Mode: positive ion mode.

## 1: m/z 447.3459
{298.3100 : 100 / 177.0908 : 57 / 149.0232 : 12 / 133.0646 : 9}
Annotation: Ion formula probably C28H47O4+. A better scan would help confirm this. Elutes at 14.7 min.

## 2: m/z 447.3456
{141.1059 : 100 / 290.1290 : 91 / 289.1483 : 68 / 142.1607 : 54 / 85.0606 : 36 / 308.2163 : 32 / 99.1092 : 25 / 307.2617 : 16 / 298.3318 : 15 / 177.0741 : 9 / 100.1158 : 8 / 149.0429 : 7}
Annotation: Ion formula probably C28H47O4+. A better scan would help confirm this. Some main peaks are unassigned, so the spectrum may be mixed. Elutes at 15.2 min.

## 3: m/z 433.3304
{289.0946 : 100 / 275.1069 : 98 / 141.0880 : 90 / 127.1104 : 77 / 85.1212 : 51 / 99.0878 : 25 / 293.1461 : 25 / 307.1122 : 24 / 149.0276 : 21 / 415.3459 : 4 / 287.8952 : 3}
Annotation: Ion formula probably C27H45O4+. A better scan would help confirm this. Some main peaks are unassigned, so the spectrum may be mixed. Elutes at 14.5 min.

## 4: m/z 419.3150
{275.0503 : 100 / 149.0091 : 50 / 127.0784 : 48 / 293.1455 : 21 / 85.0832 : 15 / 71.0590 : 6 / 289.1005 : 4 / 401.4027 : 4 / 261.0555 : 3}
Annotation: Ion formula probably C26H43O4+. A better scan would help confirm this. Some main peaks are unassigned, so the spectrum may be mixed. Elutes at 14.2 min.

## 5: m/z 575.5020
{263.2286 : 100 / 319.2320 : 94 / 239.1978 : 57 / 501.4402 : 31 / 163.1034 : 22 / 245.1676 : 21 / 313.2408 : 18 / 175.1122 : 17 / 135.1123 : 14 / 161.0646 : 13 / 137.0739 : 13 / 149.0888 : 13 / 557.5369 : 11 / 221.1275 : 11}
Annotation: Ion formula probably C37H67O4+. A better scan would help confirm this. Some main peaks are unassigned, so the spectrum may be mixed. Elutes at 15.3 min.

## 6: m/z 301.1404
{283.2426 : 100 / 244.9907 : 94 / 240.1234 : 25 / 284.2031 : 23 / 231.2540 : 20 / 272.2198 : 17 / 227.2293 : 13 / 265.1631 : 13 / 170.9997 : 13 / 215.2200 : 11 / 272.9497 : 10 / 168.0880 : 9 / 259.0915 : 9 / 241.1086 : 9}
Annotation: Ion formula probably C16H22NaO4+. A better scan would help confirm this. Elutes at 14.7 min.

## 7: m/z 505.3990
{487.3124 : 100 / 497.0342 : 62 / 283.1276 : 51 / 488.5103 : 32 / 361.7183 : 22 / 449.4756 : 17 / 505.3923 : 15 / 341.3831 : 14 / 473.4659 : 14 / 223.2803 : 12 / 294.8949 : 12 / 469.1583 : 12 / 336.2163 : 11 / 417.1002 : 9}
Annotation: Likely siloxane background ion. A better scan would help confirm this. Estimated probability 0.93. Elutes at 15.2 min.

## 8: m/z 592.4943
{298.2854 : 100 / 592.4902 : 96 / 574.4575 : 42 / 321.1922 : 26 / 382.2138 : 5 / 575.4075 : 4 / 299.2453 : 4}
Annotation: Candidate ion formulas, none certain: C36H66NO5+ 0.26. Elutes at 14.5 min.

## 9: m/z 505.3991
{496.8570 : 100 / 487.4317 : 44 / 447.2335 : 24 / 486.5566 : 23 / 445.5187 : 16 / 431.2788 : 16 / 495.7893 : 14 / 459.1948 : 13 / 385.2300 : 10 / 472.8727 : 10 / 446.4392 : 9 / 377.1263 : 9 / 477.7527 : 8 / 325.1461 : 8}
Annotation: Ion formula probably C30H53N2O4+. A better scan would help confirm this. Some main peaks are unassigned, so the spectrum may be mixed. Elutes at 14.8 min.

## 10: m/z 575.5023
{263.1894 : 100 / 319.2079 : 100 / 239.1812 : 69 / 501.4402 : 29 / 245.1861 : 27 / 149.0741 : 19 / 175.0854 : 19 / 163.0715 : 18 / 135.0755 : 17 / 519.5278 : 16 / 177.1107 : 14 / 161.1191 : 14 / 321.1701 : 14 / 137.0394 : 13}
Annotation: Ion formula probably C37H67O4+. A better scan would help confirm this. Some main peaks are unassigned, so the spectrum may be mixed. Elutes at 14.9 min.

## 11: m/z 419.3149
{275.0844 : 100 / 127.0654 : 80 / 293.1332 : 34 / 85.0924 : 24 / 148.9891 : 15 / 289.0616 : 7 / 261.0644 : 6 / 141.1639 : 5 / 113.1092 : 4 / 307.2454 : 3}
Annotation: Ion formula C26H43O4+; adduct and structure open. A better scan would help confirm this. Some main peaks are unassigned, so the spectrum may be mixed. Elutes at 13.4 min.

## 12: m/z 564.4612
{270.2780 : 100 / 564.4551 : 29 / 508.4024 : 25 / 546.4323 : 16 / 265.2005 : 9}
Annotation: Candidate ion formulas, none certain: C34H62NO5+ 0.51. If C34H62NO5+: assigned ions: 270.2780 C17H36NO+, 265.2005 C13H29O5+. Elutes at 13.7 min.

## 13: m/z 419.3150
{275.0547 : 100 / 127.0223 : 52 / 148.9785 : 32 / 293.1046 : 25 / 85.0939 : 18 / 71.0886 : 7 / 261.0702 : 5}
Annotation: Ion formula C26H43O4+; adduct and structure open. A better scan would help confirm this. Some main peaks are unassigned, so the spectrum may be mixed. Elutes at 14.0 min.

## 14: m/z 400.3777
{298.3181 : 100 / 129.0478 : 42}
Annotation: Ion formula C24H50NO3+; adduct and structure open. Some main peaks are unassigned, so the spectrum may be mixed. Elutes at 13.8 min.

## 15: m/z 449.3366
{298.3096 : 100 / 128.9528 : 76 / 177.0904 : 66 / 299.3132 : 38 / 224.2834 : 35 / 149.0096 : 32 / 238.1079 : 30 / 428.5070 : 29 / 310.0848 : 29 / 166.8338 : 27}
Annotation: Ion formula probably C26H45N2O4+. A better scan would help confirm this. Elutes at 13.5 min.

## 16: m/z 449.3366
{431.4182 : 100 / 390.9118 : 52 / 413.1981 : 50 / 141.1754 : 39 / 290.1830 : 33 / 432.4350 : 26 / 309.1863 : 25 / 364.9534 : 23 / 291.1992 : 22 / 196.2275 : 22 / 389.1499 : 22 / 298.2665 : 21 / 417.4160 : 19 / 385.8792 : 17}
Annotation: Ion formula probably C26H45N2O4+. A better scan would help confirm this. Some main peaks are unassigned, so the spectrum may be mixed. Elutes at 13.5 min.

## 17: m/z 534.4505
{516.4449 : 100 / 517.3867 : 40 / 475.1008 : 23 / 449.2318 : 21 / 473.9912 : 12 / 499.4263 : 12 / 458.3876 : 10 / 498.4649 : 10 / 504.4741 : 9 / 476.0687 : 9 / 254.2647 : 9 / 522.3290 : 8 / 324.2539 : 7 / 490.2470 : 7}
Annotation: Ion formula probably C33H60NO4+. Elutes at 15.3 min.

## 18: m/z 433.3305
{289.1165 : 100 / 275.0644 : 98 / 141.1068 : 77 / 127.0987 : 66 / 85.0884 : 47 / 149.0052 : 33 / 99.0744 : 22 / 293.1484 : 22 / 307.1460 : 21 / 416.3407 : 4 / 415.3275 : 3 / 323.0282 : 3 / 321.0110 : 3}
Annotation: Ion formula probably C27H45O4+. A better scan would help confirm this. Some main peaks are unassigned, so the spectrum may be mixed. Elutes at 14.7 min.

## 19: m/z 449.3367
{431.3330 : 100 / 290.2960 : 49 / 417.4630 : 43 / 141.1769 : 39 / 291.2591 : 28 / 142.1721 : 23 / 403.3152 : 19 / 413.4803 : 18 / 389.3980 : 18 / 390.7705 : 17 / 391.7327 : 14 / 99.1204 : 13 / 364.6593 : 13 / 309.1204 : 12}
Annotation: Ion formula probably C26H45N2O4+. Some main peaks are unassigned, so the spectrum may be mixed. Elutes at 13.9 min.

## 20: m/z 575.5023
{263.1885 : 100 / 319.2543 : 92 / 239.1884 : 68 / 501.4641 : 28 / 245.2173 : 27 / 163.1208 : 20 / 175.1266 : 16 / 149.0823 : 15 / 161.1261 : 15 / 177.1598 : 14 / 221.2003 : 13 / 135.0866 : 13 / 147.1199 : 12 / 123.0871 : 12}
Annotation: Ion formula C37H67O4+; adduct and structure open. A better scan would help confirm this. Some main peaks are unassigned, so the spectrum may be mixed. Elutes at 15.1 min.

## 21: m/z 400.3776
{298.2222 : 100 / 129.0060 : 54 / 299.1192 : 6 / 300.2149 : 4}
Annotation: Ion formula C24H50NO3+; adduct and structure open. Some main peaks are unassigned, so the spectrum may be mixed. Elutes at 14.4 min.

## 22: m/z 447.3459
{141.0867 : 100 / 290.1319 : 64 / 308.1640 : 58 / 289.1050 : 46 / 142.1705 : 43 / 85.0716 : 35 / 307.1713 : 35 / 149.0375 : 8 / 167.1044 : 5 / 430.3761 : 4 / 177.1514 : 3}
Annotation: Ion formula C28H47O4+; adduct and structure open. A better scan would help confirm this. Some main peaks are unassigned, so the spectrum may be mixed. Elutes at 14.9 min.

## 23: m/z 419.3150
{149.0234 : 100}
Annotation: Tentatively Octyl decyl phthalate, CCCCCCCCCCOC(=O)c1ccccc1C(=O)OCCCCCCCC or a related isomer (C26H42O4, [M+H]+). Estimated probability 0.51. Elutes at 14.0 min.
Possible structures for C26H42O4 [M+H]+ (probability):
  Diisononyl phthalate, CC(C)CCCCCCOC(=O)c1ccccc1C(=O)OCCCCCCC(C)C 30%
  CCCCC(C)COC(=O)c1ccccc1C(=O)OCCC(C)CC(C)CCCC 6%
  Dinonyl phthalate, CCCCCCCCCOC(=O)c1ccccc1C(=O)OCCCCCCCCC 5%
  2-O-butan-2-yl 1-O-tetradecyl benzene-1,2-dicarboxylate, CCCCCCCCCCCCCCOC(=O)c1ccccc1C(=O)OC(C)CC 5%
  Octyl decyl phthalate, CCCCCCCCCCOC(=O)c1ccccc1C(=O)OCCCCCCCC 4%
  other 50%
Peaks:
  149.0234: C8H5O3+

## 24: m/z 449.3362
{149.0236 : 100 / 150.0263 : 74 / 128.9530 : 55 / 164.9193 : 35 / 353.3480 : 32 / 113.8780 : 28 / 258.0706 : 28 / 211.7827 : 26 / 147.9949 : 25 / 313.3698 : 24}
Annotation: Ion formula probably C26H45N2O4+. Elutes at 14.4 min.

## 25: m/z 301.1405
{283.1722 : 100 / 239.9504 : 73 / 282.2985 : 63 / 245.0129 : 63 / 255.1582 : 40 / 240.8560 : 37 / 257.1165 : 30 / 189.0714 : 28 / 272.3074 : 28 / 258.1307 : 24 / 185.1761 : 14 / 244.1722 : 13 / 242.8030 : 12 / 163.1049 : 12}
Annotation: Ion formula probably C16H22NaO4+. Elutes at 14.0 min.

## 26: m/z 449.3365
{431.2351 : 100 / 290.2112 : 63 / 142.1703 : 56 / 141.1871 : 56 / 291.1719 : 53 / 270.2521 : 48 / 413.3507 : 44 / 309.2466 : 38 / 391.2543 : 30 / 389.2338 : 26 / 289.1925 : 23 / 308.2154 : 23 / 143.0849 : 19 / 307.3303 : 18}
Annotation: Ion formula probably C26H45N2O4+. A better scan would help confirm this. Some main peaks are unassigned, so the spectrum may be mixed. Elutes at 14.1 min.

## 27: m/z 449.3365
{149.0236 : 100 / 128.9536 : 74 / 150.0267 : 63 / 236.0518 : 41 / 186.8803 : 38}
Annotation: Ion formula probably C26H45N2O4+. A better scan would help confirm this. Elutes at 14.1 min.

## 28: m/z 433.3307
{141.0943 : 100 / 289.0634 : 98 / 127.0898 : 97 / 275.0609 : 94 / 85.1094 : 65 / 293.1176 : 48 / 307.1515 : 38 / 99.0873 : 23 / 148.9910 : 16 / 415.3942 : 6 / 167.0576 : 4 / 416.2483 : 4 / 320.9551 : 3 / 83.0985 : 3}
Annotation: Ion formula probably C27H45O4+. A better scan would help confirm this. Some main peaks are unassigned, so the spectrum may be mixed. Elutes at 14.1 min.

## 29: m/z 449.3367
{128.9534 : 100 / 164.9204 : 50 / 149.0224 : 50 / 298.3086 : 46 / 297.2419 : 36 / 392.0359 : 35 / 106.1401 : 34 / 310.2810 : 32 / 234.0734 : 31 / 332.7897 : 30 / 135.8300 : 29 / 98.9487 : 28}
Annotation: Ion formula probably C26H45N2O4+. A better scan would help confirm this. Elutes at 13.9 min.

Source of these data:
Species: Homo sapiens
Sample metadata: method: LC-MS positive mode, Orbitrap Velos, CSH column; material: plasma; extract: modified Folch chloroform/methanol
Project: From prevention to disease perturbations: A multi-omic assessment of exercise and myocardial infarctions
